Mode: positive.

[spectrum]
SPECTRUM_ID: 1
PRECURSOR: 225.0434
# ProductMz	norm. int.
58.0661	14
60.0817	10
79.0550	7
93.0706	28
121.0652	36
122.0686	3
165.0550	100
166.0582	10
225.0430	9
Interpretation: Small ions: 121.0652 C8H9O+, 93.0706 C7H9+, 79.0550 C6H7+. Formula: undetermined. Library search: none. Observed at 1.8 min.

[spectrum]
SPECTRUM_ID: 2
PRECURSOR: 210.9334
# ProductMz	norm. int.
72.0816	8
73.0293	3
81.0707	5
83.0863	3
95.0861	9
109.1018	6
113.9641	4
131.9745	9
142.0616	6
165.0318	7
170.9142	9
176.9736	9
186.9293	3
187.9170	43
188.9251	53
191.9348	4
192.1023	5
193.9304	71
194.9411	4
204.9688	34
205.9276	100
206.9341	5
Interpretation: Reads as inorganic or metal-containing ion. Estimated probability 0.80. Observed at 1.7 min.

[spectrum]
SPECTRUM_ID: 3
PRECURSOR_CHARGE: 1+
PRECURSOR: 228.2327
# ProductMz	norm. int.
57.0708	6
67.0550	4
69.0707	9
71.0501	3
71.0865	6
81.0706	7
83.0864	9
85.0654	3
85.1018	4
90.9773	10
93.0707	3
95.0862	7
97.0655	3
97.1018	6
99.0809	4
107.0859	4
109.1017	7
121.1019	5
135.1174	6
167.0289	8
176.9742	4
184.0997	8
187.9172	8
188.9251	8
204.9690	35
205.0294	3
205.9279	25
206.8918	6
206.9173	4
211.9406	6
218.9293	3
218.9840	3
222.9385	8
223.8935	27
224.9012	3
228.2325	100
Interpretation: Likely formula C14H26O ([M+NH4]+, ion C14H30NO+). Observed at 1.8 min.

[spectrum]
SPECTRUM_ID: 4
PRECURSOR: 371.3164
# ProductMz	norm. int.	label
57.0708	11	C4H9+
71.0863	16	C5H11+
73.0477	9
91.0580	100
98.1054	8
101.0603	30	C5H9O2+
105.0736	3
111.0445	24	C6H7O2+
114.0736	8
129.0550	60	C6H9O3+
147.0655	75	C6H11O4+
148.0692	3
268.9784	8
285.0104	37
286.0098	8
299.0624	7
303.0211	15
Interpretation: The ion is C22H43O4+. Class: Fatty Acyls. Estimated probability 1.00. Observed at 1.8 min.

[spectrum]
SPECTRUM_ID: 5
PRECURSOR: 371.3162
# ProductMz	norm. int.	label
57.0707	13	C4H9+
71.0863	16	C5H11+
73.0475	8
91.0580	100
101.0602	26	C5H9O2+
111.0445	23	C6H7O2+
114.0738	6
129.0550	62	C6H9O3+
147.0654	89	C6H11O4+
268.9789	7
285.0099	35
286.0116	7
303.0219	14
Interpretation: The ion is C22H43O4+. Class: Fatty Acyls. Estimated probability 1.00. Observed at 2.0 min.

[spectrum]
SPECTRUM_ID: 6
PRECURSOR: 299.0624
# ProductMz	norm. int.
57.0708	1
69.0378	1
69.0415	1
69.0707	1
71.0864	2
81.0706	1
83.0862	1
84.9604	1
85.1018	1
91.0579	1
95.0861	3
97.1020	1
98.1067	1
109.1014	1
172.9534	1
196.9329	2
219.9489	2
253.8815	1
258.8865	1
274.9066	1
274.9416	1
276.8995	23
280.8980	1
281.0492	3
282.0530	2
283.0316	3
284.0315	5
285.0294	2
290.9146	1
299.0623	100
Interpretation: Small ions: 95.0861 C7H11+, 71.0864 C5H11+. Formula: undetermined. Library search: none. Observed at 1.7 min.

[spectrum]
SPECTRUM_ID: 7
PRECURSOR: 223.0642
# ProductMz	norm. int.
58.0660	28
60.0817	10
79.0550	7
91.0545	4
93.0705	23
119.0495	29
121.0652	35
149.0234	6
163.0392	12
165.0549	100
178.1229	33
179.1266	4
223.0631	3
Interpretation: Small ions: 121.0652 C8H9O+, 93.0705 C7H9+, 79.0550 C6H7+, 58.0660 C3H8N+. Formula: undetermined. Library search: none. Observed at 2.1 min.

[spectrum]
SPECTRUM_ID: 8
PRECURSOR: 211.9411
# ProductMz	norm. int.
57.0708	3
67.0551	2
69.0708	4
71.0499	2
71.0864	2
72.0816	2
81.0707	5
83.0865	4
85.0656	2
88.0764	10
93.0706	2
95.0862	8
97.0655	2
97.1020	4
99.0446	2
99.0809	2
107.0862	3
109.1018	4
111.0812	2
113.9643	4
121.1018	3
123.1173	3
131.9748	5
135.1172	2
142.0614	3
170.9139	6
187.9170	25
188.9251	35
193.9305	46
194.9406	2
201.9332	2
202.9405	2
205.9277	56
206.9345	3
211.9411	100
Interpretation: Losses from the precursor: H2O to 193.9305. Formula: undetermined. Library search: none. Observed at 1.7 min.

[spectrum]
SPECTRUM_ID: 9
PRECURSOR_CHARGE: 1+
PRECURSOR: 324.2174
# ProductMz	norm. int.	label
57.0708	27	C4H9+
65.8810	4
67.9468	26
67.9509	31
81.0708	4	C6H9+
85.1021	5	C6H13+
92.8597	4
97.1020	4	C7H13+
98.1072	20
113.0533	4
118.0869	7
121.1016	4	C9H13+
135.1176	4
149.0236	100	C8H5O3+
150.0272	6
153.8090	4
221.8693	6
221.9297	5
244.9497	5
260.0934	4
278.8223	6
295.8556	5
300.0617	7
300.8511	20
301.8430	9
301.8970	5
311.3144	4
317.8207	5
Interpretation: Likely formula C18H26O4 ([M+NH4]+, ion C18H30NO4+). Class: Benzene and substituted derivatives. Estimated probability 0.75. Observed at 2.0 min.

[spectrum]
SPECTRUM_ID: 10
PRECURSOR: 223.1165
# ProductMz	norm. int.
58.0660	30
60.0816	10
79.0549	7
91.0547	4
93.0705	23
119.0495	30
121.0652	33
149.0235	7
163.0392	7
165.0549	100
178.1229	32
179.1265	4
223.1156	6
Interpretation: Best ion formula, uncertain: C12H16NO3+. The selected precursor is its M+1 isotope peak. Estimated probability 0.87. Observed at 1.9 min.

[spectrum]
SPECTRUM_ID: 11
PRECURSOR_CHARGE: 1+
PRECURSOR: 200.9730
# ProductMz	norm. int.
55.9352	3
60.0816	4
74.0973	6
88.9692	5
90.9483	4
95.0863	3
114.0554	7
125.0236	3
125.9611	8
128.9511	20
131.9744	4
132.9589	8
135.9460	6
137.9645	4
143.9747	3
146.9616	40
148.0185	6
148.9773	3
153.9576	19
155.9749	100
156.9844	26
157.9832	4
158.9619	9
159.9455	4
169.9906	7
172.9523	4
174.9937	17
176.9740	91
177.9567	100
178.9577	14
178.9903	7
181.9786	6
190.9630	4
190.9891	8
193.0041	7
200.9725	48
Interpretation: Reads as inorganic or metal-containing ion. Estimated probability 0.80. Observed at 1.9 min.

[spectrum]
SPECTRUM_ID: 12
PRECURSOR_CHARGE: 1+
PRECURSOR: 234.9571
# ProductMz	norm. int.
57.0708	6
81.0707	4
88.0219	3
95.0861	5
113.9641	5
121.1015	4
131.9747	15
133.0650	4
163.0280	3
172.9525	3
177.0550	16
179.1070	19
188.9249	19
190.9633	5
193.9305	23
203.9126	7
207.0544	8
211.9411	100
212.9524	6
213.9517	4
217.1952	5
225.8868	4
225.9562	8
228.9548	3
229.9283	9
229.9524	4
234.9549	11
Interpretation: Reads as inorganic or metal-containing ion. Estimated probability 0.80. Observed at 1.7 min.

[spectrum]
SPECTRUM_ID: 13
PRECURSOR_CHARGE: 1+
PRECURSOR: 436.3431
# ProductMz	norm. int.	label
57.0708	4	C4H9+
68.0352	19
68.0393	12
71.0864	13	C5H11+
98.1076	10
98.9849	3
149.0237	100	C8H5O3+
150.0268	5
167.0345	16	C8H7O4+
Interpretation: Likely formula C26H42O4 ([M+NH4]+, ion C26H46NO4+). Estimated probability 0.90. Observed at 1.9 min.
Structure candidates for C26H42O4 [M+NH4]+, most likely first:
- Dinonyl phthalate, CCCCCCCCCOC(=O)c1ccccc1C(=O)OCCCCCCCCC: 0.11
- Octyl decyl phthalate, CCCCCCCCCCOC(=O)c1ccccc1C(=O)OCCCCCCCC: 0.05
- 1-O-heptyl 2-O-undecyl benzene-1,2-dicarboxylate, CCCCCCCCCCCOC(=O)c1ccccc1C(=O)OCCCCCCC: 0.04
- bis(2-ethylheptyl) benzene-1,2-dicarboxylate, CCCCCC(CC)COC(=O)c1ccccc1C(=O)OCC(CC)CCCCC: 0.03
- other: 0.77

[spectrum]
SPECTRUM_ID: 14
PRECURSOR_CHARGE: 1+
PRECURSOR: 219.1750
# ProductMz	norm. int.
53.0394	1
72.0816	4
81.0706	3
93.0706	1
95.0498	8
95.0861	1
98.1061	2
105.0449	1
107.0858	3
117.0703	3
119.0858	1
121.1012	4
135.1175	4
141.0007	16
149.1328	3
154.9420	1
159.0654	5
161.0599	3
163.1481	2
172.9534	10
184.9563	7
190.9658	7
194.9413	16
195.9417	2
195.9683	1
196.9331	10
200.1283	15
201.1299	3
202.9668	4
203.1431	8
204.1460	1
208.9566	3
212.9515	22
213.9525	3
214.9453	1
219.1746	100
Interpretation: Best ion formula, uncertain: C15H23O+. Observed at 2.0 min.

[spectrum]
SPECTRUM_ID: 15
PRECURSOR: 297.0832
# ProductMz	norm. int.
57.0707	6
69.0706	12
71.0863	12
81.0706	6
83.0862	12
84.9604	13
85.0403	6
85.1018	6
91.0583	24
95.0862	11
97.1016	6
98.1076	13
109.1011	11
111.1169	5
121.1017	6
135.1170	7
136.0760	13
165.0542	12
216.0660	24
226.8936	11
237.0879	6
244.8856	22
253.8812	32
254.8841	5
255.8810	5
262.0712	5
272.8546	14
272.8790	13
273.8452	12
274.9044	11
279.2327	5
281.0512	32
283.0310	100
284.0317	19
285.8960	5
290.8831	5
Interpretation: Small ions: 95.0862 C7H11+, 85.1018 C6H13+, 85.0403 C3H5N2O+, 83.0862 C6H11+, 81.0706 C6H9+, 71.0863 C5H11+, 69.0706 C5H9+, 57.0707 C4H9+. Formula: undetermined. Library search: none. Observed at 1.8 min.

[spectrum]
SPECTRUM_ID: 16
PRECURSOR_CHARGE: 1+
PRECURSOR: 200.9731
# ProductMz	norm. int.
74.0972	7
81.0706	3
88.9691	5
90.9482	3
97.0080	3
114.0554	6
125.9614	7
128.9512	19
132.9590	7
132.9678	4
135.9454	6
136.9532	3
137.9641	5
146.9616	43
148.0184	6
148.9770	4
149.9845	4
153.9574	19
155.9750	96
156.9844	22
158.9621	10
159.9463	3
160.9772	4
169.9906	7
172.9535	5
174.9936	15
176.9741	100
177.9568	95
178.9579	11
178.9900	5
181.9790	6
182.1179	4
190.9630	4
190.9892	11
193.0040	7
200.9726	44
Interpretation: Reads as inorganic or metal-containing ion. Estimated probability 0.80. Observed at 1.7 min.

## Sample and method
Organism: Mus musculus
Instrument: Q Exactive Plus
Treatment: imidacloprid
Strain: Neuro-2a
Material: cells
Dataset: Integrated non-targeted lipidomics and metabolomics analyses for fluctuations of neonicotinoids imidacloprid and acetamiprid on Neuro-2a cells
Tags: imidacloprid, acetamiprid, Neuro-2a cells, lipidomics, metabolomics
